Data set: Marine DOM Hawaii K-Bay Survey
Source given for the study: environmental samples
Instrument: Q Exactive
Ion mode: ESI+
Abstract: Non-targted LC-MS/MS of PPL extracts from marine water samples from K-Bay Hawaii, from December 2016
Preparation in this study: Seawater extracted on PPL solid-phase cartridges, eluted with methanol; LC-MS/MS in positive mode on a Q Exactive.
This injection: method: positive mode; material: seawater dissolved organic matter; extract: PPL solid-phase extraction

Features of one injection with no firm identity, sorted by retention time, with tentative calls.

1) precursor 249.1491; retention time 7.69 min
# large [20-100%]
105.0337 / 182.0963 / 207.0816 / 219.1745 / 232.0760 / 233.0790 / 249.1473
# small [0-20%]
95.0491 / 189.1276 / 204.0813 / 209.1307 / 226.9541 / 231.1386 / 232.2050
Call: Best ion formula, uncertain: C15H21O3+. This scan alone may not settle the call. Much of the strong signal is not assigned to this ion.

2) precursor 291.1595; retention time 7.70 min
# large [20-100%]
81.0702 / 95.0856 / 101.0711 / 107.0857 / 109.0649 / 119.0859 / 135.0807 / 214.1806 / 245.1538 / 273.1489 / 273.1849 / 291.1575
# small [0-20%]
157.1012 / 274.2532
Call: Likely formula C17H22O4 ([M+H]+, ion C17H23O4+). Estimated probability 0.78.
Assigned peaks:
m/z 81.0702 C6H9+
m/z 95.0856 C7H11+
m/z 107.0857 C8H11+
m/z 109.0649 C7H9O+
m/z 119.0859 C9H11+
m/z 135.0807 C9H11O+
m/z 157.1012 C12H13+
m/z 245.1538 C16H21O2+ (CH2O2 lost)
m/z 273.1489 C17H21O3+ (H2O lost)
m/z 291.1575 C17H23O4+ precursor

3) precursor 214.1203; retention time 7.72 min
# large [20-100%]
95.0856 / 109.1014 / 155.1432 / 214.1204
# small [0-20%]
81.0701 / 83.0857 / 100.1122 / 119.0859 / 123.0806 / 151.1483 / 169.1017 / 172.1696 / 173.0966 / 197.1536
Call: Best ion formula, uncertain: C12H17NNaO+. Estimated probability 0.56.
Assigned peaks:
m/z 81.0701 C6H9+
m/z 83.0857 C6H11+
m/z 95.0856 C7H11+
m/z 100.1122 C6H14N+
m/z 109.1014 C8H13+
m/z 119.0859 C9H11+ (C3H6NNaO lost)
m/z 123.0806 C8H11O+ (C4H6NNa lost)
m/z 173.0966 C12H13O+ (H4NNa lost)
m/z 214.1204 C12H17NNaO+ precursor

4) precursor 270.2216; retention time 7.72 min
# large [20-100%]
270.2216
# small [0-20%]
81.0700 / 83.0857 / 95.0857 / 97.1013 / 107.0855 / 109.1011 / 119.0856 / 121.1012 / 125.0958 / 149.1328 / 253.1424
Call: Best ion formula, uncertain: C19H28N+. Estimated probability 0.73.
Assigned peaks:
m/z 81.0700 C6H9+
m/z 83.0857 C6H11+
m/z 95.0857 C7H11+
m/z 97.1013 C7H13+
m/z 107.0855 C8H11+
m/z 109.1011 C8H13+
m/z 119.0856 C9H11+
m/z 121.1012 C9H13+
m/z 149.1328 C11H17+
m/z 270.2216 C19H28N+ precursor

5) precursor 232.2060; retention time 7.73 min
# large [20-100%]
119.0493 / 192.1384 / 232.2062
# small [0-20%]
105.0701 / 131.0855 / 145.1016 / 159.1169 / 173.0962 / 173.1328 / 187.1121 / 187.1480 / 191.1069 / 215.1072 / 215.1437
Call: Best ion formula, uncertain: C16H26N+.

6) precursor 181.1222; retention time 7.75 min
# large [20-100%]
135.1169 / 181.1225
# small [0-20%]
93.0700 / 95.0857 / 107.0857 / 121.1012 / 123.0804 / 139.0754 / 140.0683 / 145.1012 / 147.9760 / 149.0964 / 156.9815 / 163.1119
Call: Likely Dihydroactinidiolide, CC1(C)CCCC2(C)OC(=O)C=C12 (C11H16O2, [M+H]+). Class: Benzofurans. Estimated probability 0.80.
Structure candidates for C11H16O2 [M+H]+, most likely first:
Dihydroactinidiolide, CC1(C)CCCC2(C)OC(=O)C=C12: 80%
other: 20%
Assigned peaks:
m/z 93.0700 C7H9+ (C4H8O2 lost)
m/z 95.0857 C7H11+ (C4H6O2 lost)
m/z 107.0857 C8H11+ (C3H6O2 lost)
m/z 121.1012 C9H13+ (C2H4O2 lost)
m/z 123.0804 C8H11O+ (C3H6O lost)
m/z 135.1169 C10H15+ (CH2O2 lost)
m/z 139.0754 C8H11O2+ (C3H6 lost)
m/z 145.1012 C11H13+ (2 H2O lost)
m/z 149.0964 C10H13O+ (CH4O lost)
m/z 163.1119 C11H15O+ (H2O lost)
m/z 181.1225 C11H17O2+ precursor

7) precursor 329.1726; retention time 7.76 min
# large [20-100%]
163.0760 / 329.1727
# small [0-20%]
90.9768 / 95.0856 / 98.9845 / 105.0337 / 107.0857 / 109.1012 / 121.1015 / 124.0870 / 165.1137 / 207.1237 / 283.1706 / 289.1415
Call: By mass alone: 121.1015 C9H13+, 109.1012 C8H13+, 107.0857 C8H11+, 95.0856 C7H11+.

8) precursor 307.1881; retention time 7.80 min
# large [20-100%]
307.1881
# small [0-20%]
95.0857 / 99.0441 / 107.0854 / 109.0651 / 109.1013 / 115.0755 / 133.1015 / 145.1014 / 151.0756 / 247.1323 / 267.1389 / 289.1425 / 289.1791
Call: Best ion formula, uncertain: C18H27O4+. This scan alone may not settle the call. Estimated probability 0.76.
Assigned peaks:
m/z 95.0857 C7H11+
m/z 99.0441 C5H7O2+
m/z 107.0854 C8H11+
m/z 109.0651 C7H9O+
m/z 109.1013 C8H13+
m/z 115.0755 C6H11O2+
m/z 133.1015 C10H13+
m/z 145.1014 C11H13+
m/z 151.0756 C9H11O2+
m/z 247.1323 C15H19O3+ (C3H8O lost)
m/z 289.1791 C18H25O3+ (H2O lost)
m/z 307.1881 C18H27O4+ precursor
